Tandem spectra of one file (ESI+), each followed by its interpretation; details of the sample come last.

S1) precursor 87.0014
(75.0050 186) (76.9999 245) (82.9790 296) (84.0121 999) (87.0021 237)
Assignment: Reads as inorganic or metal-containing ion. This scan alone may not settle the call. (p = 0.67). RT = 894 s

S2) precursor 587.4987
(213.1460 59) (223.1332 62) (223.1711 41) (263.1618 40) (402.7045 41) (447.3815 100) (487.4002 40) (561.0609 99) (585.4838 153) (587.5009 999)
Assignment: Best ion formula, uncertain: C38H67O4+. This scan alone may not settle the call. RT = 867 s

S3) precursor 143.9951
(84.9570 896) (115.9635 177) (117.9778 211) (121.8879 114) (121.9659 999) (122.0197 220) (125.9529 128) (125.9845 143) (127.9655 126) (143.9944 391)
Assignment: Reads as inorganic or metal-containing ion. (p = 0.80). RT = 888 s

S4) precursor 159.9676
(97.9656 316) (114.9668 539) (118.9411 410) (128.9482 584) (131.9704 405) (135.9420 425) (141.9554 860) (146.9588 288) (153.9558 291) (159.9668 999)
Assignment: Reads as inorganic or metal-containing ion. (p = 0.80). RT = 894 s

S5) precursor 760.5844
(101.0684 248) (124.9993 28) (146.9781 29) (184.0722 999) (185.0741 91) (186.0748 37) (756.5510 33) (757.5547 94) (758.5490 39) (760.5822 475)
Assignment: C42H83NO8P+; most likely C42H82NO8P as [M+H]+. No structure assigned. This scan alone may not settle the call. (p = 0.89). RT = 840 s.
Peaks:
- 184.0722: C5H15NO4P+
- 760.5822: C42H83NO8P+ precursor

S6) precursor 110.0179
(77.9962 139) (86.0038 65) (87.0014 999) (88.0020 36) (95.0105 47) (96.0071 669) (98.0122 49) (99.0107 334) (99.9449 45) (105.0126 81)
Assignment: Reads as magnesium adduct ion (MgC2H7O2Na+). (p = 0.81). RT = 896 s

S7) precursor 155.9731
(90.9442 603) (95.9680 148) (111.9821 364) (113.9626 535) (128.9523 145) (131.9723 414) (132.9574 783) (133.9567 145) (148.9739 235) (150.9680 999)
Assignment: Reads as inorganic or metal-containing ion. (p = 0.80). RT = 897 s

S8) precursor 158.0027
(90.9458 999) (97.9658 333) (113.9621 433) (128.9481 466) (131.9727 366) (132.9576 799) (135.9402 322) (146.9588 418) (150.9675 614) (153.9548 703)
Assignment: Reads as inorganic or metal-containing ion. This scan alone may not settle the call. (p = 0.78). RT = 902 s

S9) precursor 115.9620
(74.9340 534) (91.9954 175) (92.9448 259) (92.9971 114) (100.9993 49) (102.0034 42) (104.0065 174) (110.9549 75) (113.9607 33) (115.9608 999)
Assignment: Reads as inorganic or metal-containing ion. This scan alone may not settle the call. (p = 0.75). RT = 883 s

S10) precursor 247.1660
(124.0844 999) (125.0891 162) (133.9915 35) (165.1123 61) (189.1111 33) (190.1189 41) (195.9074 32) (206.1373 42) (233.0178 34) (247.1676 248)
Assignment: Composition C12H19N6+; not identified further. This scan alone may not settle the call. Some main peaks are unassigned, so the spectrum may be mixed. RT = 881 s

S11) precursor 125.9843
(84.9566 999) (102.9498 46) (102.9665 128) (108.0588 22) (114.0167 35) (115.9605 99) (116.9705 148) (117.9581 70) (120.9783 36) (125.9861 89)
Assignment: Reads as inorganic or metal-containing ion. (p = 0.80). RT = 885 s

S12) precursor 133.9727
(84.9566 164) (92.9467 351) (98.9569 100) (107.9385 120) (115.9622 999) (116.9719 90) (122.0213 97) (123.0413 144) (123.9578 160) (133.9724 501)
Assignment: Reads as inorganic or metal-containing ion. (p = 0.80). RT = 883 s

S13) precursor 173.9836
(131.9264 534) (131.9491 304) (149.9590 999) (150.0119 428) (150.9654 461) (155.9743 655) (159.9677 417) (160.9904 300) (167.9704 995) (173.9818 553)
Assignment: Reads as inorganic or metal-containing ion. (p = 0.80). RT = 895 s

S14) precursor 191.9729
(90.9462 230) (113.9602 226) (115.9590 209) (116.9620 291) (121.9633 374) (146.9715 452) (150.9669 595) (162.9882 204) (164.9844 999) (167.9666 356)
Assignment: Reads as inorganic or metal-containing ion. This scan alone may not settle the call. (p = 0.74). RT = 900 s

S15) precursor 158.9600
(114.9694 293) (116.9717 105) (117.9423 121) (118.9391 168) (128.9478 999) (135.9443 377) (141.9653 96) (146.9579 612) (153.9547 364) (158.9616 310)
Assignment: Reads as inorganic or metal-containing ion. (p = 0.80). RT = 889 s

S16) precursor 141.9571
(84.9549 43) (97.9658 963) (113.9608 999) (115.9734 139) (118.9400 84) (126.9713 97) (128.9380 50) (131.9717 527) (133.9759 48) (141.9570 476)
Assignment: Reads as inorganic or metal-containing ion. (p = 0.80). RT = 893 s

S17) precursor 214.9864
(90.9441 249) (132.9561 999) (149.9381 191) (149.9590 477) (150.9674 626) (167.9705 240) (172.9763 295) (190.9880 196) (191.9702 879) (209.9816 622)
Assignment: Reads as inorganic or metal-containing ion. (p = 0.80). RT = 900 s

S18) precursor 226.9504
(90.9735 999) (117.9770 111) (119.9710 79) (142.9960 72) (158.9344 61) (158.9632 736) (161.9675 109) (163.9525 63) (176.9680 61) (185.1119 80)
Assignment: Reads as inorganic or metal-containing ion. (p = 0.80). RT = 878 s

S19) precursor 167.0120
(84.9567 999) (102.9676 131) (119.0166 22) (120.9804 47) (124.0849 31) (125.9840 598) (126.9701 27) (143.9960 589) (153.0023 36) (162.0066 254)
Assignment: Reads as inorganic or metal-containing ion. (p = 0.80). RT = 888 s

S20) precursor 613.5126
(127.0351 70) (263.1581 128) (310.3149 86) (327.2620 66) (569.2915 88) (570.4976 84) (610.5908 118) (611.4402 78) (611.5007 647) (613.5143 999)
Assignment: Best ion formula, uncertain: C38H70NaO4+. This scan alone may not settle the call. RT = 859 s

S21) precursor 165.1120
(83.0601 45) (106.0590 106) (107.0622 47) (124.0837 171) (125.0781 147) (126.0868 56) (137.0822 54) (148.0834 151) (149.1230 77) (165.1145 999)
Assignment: Low-mass fragments fit 83.0601 C4H7N2+. RT = 878 s

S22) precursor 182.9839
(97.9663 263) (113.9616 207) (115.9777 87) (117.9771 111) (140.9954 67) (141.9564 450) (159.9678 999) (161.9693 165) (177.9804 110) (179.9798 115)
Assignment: Reads as inorganic or metal-containing ion. (p = 0.80). RT = 886 s

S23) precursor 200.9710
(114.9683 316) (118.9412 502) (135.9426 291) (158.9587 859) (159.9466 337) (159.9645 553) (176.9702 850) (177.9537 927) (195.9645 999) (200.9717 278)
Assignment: Reads as inorganic or metal-containing ion. (p = 0.80). RT = 889 s

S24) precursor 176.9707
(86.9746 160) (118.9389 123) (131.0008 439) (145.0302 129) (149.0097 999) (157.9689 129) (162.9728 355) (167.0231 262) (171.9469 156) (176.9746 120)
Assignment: Best ion formula, uncertain: CH7O6P2+. This scan alone may not settle the call. Some main peaks are unassigned, so the spectrum may be mixed. RT = 889 s

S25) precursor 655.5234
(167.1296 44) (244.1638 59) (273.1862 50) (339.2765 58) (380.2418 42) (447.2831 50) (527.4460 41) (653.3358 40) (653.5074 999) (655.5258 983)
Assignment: Best ion formula, uncertain: C40H72NaO5+. This scan alone may not settle the call. RT = 867 s

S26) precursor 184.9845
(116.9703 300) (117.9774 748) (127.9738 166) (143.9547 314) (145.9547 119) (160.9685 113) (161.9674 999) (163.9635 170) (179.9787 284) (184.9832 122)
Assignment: Reads as inorganic or metal-containing ion. (p = 0.80). RT = 884 s

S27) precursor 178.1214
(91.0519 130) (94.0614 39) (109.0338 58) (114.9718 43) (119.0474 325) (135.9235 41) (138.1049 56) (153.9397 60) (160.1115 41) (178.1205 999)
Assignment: Composition C11H16NO+; not identified further. This scan alone may not settle the call. RT = 879 s

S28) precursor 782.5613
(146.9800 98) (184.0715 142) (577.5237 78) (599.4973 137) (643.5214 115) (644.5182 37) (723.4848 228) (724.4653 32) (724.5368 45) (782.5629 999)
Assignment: Tentatively the lipid PC O-34:2;O (C42H82NO8P, [M+Na]+). (p = 0.58). RT = 873 s.
Peaks:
- 146.9800: C2H5NaO4P+
- 723.4848: C39H73NaO8P+ (C3H9N lost)
- 782.5629: C42H82NNaO8P+ precursor

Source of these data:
Organism: Mus musculus
Instrument: maXis
Preparation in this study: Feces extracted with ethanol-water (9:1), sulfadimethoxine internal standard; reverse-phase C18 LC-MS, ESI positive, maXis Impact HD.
This injection: genotype: Iga knockout; material: feces; antibiotics: none; method: reverse phase C18, ESI positive, maXis Impact HD; health: NASH, HCC, no IgA; strain: C57Bl/6; extract: ethanol-water (9:1); treatment: high-fat diet; time: 11 months
Project: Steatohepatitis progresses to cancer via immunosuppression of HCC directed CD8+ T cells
